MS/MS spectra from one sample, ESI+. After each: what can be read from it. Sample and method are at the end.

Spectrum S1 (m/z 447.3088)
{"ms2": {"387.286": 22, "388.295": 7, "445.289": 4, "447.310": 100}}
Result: Ion formula C25H44NaO5+; adduct and structure open. This scan alone may not settle the call. Eluted at 8.6 min.

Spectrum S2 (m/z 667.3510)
{"ms2": {"283.262": 1, "311.294": 1, "465.221": 1, "493.260": 5, "494.264": 2, "495.268": 1, "521.286": 1, "535.302": 1, "548.276": 1, "561.285": 1, "565.287": [2, "C34H37N4O4+ (loss of C5H10O2)"], "566.287": [1, "C38H36N3O2+ (loss of CH11NO4)"], "567.288": 1, "578.291": 1, "579.293": 1, "580.303": 1, "589.283": 1, "593.312": [13, "C36H41N4O4+ (loss of C3H6O2)"], "594.322": [26, "C38H44NO5+ (loss of CH3N3O)"], "595.325": 12, "596.325": 2, "607.334": [3, "C37H43N4O4+ (loss of C2H4O2)"], "608.331": 1, "621.312": [2, "C37H41N4O5+ (loss of C2H6O)"], "622.306": 1, "635.327": 1, "636.321": 1, "639.324": [2, "C37H43N4O6+ (loss of C2H4)"], "640.323": 1, "664.493": 1, "665.333": 1, "665.456": 1, "667.348": [100, "C39H47N4O6+ precursor"]}}
Result: Tentative composition C39H47N4O6+. Class: Tetrapyrroles and derivatives. Eluted at 9.6 min.

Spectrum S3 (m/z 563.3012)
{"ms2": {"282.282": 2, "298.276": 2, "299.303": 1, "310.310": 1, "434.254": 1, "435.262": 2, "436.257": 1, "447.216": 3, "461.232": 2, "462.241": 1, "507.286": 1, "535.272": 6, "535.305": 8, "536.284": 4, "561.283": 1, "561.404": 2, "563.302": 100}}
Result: Neutral losses: CO to 535.305, C2H4 to 535.272. No confident formula. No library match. Eluted at 9.9 min.

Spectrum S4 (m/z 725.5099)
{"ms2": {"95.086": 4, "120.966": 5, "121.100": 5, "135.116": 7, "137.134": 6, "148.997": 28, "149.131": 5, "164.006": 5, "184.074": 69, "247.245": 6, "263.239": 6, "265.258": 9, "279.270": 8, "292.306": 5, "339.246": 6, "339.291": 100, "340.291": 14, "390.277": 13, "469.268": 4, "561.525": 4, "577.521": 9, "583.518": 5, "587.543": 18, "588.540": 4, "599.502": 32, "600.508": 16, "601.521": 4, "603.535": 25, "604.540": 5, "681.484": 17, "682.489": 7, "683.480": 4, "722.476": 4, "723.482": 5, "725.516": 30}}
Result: Small ions: 137.134 C10H17+. Candidate ion formulas, none certain: C39H75NaO8P+ (score 0.08, explains 93%). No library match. Eluted at 10.1 min.

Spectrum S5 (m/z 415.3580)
{"ms2": {"135.080": [5, "C9H11O+"], "149.096": [5, "C10H13O+"], "151.077": [100, "C9H11O2+"], "152.079": 8, "159.080": 2, "161.100": 2, "162.066": 2, "163.077": [4, "C10H11O2+"], "165.093": [5, "C10H13O2+"], "173.097": 2, "175.112": 2, "177.092": [33, "C11H13O2+"], "178.096": 6, "184.073": 2, "187.110": 3, "191.108": [24, "C12H15O2+"], "192.108": 4, "205.123": [9, "C13H17O2+"], "219.139": 2, "234.195": 2, "415.353": 2}}
Result: Tentative composition C28H47O2+. Class: Prenol lipids. Eluted at 10.2 min.
Ranked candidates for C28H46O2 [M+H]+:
CC(C)=CCCC(C)CCCC(C)CCCC1(C)CCc2cc(O)c(C)c(C)c2O1: 28%
CC(C)=CCCC(C)CCCC(C)CCCC1(C)CCc2c(C)c(O)cc(C)c2O1: 13%
none of these: 59%

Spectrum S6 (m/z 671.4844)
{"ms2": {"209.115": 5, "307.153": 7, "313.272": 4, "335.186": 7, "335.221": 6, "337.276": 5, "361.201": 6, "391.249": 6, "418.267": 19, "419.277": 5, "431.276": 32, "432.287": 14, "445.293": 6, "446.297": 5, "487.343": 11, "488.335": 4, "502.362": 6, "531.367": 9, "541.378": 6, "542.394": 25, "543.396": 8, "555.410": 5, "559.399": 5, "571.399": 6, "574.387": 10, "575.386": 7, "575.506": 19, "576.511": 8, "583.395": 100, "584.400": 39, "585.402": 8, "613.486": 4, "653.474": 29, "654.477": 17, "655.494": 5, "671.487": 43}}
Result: Neutral losses: H2O to 653.474. Candidate ion formulas, none certain: C36H67N2O9+ (score 0.66, explains 91%); C34H68N2NaO9+ (score 0.25, explains 95%). Top candidate: [M+H]+ of C36H66N2O9. Under C36H67N2O9+: main product ions: 653.474 C36H65N2O8+, 613.486 C34H65N2O7+, 583.395 C31H55N2O8+, 555.410 C35H55O5+, 541.378 C30H53O8+, 531.367 C27H51N2O8+, 487.343 C25H47N2O7+, 445.293 C22H41N2O7+, 431.276 C21H39N2O7+, 419.277 C20H39N2O7+, 391.249 C18H35N2O7+, 337.276 C21H37O3+, 209.115 C7H17N2O5+. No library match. Eluted at 10.3 min.

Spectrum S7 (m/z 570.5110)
{"ms2": {"95.086": [8, "C7H11+"], "109.102": [8, "C8H13+"], "111.118": [5, "C8H15+"], "119.085": 8, "133.103": [7, "C10H13+"], "245.228": [13, "C18H29+"], "250.253": [12, "C17H32N+"], "262.253": [84, "C18H32N+"], "263.237": [15, "C18H31O+"], "263.255": 19, "269.270": 5, "272.257": 11, "273.261": 5, "278.250": [8, "C18H32NO+"], "280.264": [100, "C18H34NO+"], "281.269": 20, "298.275": [57, "C18H36NO2+"], "299.276": 12, "316.289": 7, "342.295": 5, "516.478": 9, "534.489": [34, "C34H64NO3+ (loss of 2 H2O)"], "535.493": 12, "552.498": [83, "C34H66NO4+ (loss of H2O)"], "553.499": 41, "554.505": 9, "570.509": [11, "C34H68NO5+ precursor"]}}
Result: Ion C34H68NO5+, likely [M+H]+ of C34H67NO5; structure open. Eluted at 10.3 min.

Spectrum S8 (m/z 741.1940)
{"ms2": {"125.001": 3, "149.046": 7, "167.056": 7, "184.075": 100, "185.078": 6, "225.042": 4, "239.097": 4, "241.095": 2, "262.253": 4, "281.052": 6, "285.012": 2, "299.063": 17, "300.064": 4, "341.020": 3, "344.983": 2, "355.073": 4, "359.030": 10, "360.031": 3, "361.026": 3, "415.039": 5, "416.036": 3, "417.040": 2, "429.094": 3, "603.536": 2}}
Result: Reads as siloxane background ion. Eluted at 10.5 min.

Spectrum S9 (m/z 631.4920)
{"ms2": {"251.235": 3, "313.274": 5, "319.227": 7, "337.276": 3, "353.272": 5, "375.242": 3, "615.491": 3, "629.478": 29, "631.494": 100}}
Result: Ion formula C37H68NaO6+; adduct and structure open. Eluted at 10.7 min.

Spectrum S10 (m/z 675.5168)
{"ms2": {"155.014": 4, "207.102": 4, "267.120": 5, "420.280": 7, "433.293": [14, "C24H42NaO5+"], "435.285": 4, "447.301": 5, "461.326": [4, "C26H46NaO5+"], "545.380": [100, "C31H54NaO6+ (loss of C8H18O)"], "546.384": 40, "547.382": 7, "575.507": 11, "657.509": [10, "C39H70NaO6+ (loss of H2O)"], "658.505": 10, "673.511": 7, "675.514": 38}}
Result: Tentative composition C39H72NaO7+. Eluted at 10.9 min.

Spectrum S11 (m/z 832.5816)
{"ms2": {"86.099": 6, "146.983": [49, "C2H5NaO4P+"], "184.074": 26, "207.996": 3, "226.949": 5, "341.306": [4, "C21H41O3+"], "489.237": 5, "575.507": 2, "627.535": 15, "628.538": 6, "629.554": 2, "649.518": 70, "650.522": 36, "651.529": 9, "652.523": 2, "707.503": 2, "745.480": [7, "C41H71NaO8P+ (loss of C5H13N)"], "746.489": 2, "747.483": 2, "764.561": 2, "766.565": 2, "767.578": 2, "773.511": [59, "C43H75NaO8P+ (loss of C3H9N)"], "774.514": [34, "C42H74NNaO8P+ (loss of C4H10)"], "775.516": 11, "776.515": 2, "832.584": [100, "C46H84NNaO8P+ precursor"]}}
Result: Tentative composition C46H84NNaO8P+. Class: Glycerophospholipids. Eluted at 13.1 min.

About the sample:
Source given for the study: food metagenome
Instrument: maXis
Preparation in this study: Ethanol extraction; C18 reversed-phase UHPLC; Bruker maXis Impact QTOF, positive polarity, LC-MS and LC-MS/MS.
Study design: Untargeted metabolomics of food samples from an Amazonian community along an urbanization gradient, compared with foods from a New York setting. Foods were extracted in ethanol and profiled by LC-MS/MS; no intervention design.
This injection: method: C18 RP-UHPLC, maXis Impact, positive mode; extract: ethanol; material: food; setting: New York food
Data set: UrbanizationGradient Foods
